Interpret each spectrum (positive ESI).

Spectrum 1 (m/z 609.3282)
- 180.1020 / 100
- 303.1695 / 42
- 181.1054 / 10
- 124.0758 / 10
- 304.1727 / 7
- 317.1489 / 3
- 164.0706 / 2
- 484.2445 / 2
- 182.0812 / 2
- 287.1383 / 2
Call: Tentative composition C33H45N4O7+. Class: Tetrapyrroles and derivatives. (p = 0.87). Retention 3.6 min.
Fragment ions: 303.1695 = C17H23N2O3+ | 180.1020 = C10H14NO2+ | 124.0758 = C7H10NO+

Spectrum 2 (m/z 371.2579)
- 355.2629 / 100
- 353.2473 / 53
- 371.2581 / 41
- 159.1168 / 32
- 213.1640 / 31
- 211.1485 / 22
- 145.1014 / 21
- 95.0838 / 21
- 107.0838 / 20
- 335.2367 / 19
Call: Ion formula C24H35O3+; adduct and structure open. Class: Steroids and steroid derivatives. Possibly formed in the source. (p = 1.00). Retention 3.6 min.
Fragment ions: 371.2581 = precursor | 353.2473 = C24H33O2+ (loss of H2O) | 335.2367 = C24H31O+ (loss of 2 H2O) | 213.1640 = C16H21+ (loss of C8H14O3) | 211.1485 = C16H19+ (loss of C8H16O3) | 159.1168 = C12H15+ | 145.1014 = C11H13+

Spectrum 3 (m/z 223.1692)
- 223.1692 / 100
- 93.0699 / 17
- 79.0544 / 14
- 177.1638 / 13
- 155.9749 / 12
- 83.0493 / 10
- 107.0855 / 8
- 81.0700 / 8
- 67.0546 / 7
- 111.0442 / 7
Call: C14H23O2+; most likely C14H22O2 as [M+H]+. No structure assigned. (p = 0.72). Retention 3.6 min.
Fragment ions: 223.1692 = precursor | 177.1638 = C13H21+ (loss of CH2O2) | 111.0442 = C6H7O2+ (loss of C8H16) | 107.0855 = C8H11+ (loss of C6H12O2) | 93.0699 = C7H9+ (loss of C7H14O2) | 83.0493 = C5H7O+ (loss of C9H16O) | 81.0700 = C6H9+ (loss of C8H14O2) | 79.0544 = C6H7+ (loss of C8H16O2) | 67.0546 = C5H7+ (loss of C9H16O2)

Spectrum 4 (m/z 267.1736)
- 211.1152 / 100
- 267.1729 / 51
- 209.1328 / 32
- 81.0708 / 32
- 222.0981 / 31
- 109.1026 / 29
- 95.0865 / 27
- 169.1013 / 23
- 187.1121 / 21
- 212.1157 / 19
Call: Tentative composition C19H23O+. Much of the strong signal is not assigned to this ion. Retention 3.5 min.

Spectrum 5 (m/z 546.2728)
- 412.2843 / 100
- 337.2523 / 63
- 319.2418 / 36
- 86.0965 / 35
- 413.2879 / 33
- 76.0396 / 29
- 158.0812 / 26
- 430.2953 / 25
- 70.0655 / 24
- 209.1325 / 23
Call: [M+H]+ of C26H43NO9S; a weak lead is CC(CCC(=O)NCC(=O)O)C1CCC2C3C(O)CC4CC(OS(=O)(=O)O)CCC4(C)C3CC(O)C12C or something close to it. Class: Steroids and steroid derivatives. (p = 0.52). Retention 3.5 min.
Candidates for C26H43NO9S [M+H]+, with the chance of each: 0.20 CC(CCC(=O)NCC(=O)O)C1CCC2C3C(O)CC4CC(OS(=O)(=O)O)CCC4(C)C3CC(O)C12C | 0.06 CC(CCC(=O)NCC(=O)O)C1CCC2C3C(OS(=O)(=O)O)CC4CC(O)CCC4(C)C3CC(O)C12C | 0.74 none of these
Fragment ions: 412.2843 = C23H40O6+• | 337.2523 = C24H33O+ | 319.2418 = C24H31+ | 209.1325 = C16H17+ | 158.0812 = C7H12NO3+ | 86.0965 = C5H12N+ | 76.0396 = C2H6NO2+ | 70.0655 = C4H8N+

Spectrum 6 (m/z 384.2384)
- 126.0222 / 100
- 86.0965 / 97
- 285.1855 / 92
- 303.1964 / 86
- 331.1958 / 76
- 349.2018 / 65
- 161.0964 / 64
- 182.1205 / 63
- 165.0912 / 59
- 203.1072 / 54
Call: Ion formula C20H34NO6+; adduct and structure open. Retention 3.6 min.

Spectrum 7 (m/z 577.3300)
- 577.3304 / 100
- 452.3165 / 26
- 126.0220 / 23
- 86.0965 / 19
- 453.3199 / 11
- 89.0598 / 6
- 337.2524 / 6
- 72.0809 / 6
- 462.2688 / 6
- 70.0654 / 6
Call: Tentative composition C31H49N2O6S+. Class: Steroids and steroid derivatives. (p = 0.76). Retention 3.5 min.
Fragment ions: 577.3304 = precursor | 462.2688 = C26H40NO4S+ (loss of C5H9NO2) | 126.0220 = C2H8NO3S+ | 86.0965 = C5H12N+ | 72.0809 = C4H10N+ | 70.0654 = C4H8N+

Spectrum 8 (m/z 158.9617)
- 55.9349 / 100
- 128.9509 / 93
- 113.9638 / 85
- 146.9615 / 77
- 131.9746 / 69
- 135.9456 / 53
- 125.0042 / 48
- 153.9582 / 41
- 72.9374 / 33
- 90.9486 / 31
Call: Reads as inorganic or metal-containing ion. (p = 0.80). Retention 3.6 min.

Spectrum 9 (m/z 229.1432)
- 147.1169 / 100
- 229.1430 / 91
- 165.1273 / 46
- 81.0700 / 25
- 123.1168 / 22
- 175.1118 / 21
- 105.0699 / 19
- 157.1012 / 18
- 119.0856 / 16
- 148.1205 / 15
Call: Likely the lipid FA 12:2;O2 (C12H20O4, [M+H]+). (p = 0.77). Retention 3.6 min.
Fragment ions: 229.1430 = precursor | 175.1118 = C12H15O+ (loss of 3 H2O) | 165.1273 = C11H17O+ (loss of CH2O2 + H2O) | 157.1012 = C12H13+ (loss of H8O4) | 147.1169 = C11H15+ (loss of CH6O4) | 123.1168 = C9H15+ (loss of C3H6O4) | 119.0856 = C9H11+ (loss of C3H10O4) | 105.0699 = C8H9+ (loss of C4H12O4) | 81.0700 = C6H9+ (loss of C6H12O4)

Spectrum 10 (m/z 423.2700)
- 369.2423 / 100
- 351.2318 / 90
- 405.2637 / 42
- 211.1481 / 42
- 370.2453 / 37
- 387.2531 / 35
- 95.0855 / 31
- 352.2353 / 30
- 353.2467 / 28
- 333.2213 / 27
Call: Tentative composition C19H39N2O8+. This ion alone may not settle the call. Retention 3.5 min.

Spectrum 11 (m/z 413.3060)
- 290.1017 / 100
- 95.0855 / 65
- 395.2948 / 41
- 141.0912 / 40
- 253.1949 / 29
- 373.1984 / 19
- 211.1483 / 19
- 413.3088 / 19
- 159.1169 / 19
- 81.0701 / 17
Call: Ion formula C27H41O3+; adduct and structure open. Class: Steroids and steroid derivatives. (p = 1.00). Retention 3.6 min.
Fragment ions: 413.3088 = precursor | 395.2948 = C27H39O2+ (loss of H2O) | 253.1949 = C19H25+ (loss of C8H16O3) | 211.1483 = C16H19+ | 159.1169 = C12H15+ | 141.0912 = C8H13O2+ | 95.0855 = C7H11+ | 81.0701 = C6H9+

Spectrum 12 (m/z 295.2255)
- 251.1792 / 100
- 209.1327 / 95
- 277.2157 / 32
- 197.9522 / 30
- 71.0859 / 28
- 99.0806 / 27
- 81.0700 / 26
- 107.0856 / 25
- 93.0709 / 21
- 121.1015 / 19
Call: Ion formula C18H31O3+; adduct and structure open. (p = 1.00). Retention 3.6 min.
Fragment ions: 277.2157 = C18H29O2+ (loss of H2O) | 121.1015 = C9H13+ (loss of C9H18O3) | 107.0856 = C8H11+ (loss of C10H20O3) | 99.0806 = C6H11O+ (loss of C12H20O2) | 93.0709 = C7H9+ | 81.0700 = C6H9+ | 71.0859 = C5H11+

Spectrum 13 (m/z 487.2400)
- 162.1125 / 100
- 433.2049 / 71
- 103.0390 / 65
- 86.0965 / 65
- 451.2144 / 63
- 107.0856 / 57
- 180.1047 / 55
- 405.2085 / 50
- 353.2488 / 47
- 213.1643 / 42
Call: Fragments with one fitting formula: 107.0856 C8H11+, 103.0390 C4H7O3+, 86.0965 C5H12N+. Possible markers: 86.0965 (leucine or isoleucine immonium). Retention 3.5 min.

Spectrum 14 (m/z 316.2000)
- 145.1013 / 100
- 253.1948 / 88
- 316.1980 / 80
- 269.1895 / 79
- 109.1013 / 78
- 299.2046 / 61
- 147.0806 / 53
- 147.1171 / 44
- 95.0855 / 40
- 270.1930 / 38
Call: Fragments with one fitting formula: 147.1171 C11H15+, 145.1013 C11H13+, 109.1013 C8H13+, 95.0855 C7H11+. Retention 3.5 min.

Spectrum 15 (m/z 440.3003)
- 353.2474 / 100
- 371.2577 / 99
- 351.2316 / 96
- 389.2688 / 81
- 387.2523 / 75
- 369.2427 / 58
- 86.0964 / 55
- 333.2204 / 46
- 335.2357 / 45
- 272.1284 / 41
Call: Ion formula C24H42NO6+; adduct and structure open. Retention 3.5 min.

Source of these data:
Organism or sample type: Mus musculus
MS platform: Q Exactive
Medium: high-fat diet
Material: feces
Treatment: intermittent hypoxia and hypercapnia
Method: RPLC positive mode Q Exactive
Genotype: Ldlr knockout
Time: age 13.5 weeks
Health: obstructive sleep apnea model
Study: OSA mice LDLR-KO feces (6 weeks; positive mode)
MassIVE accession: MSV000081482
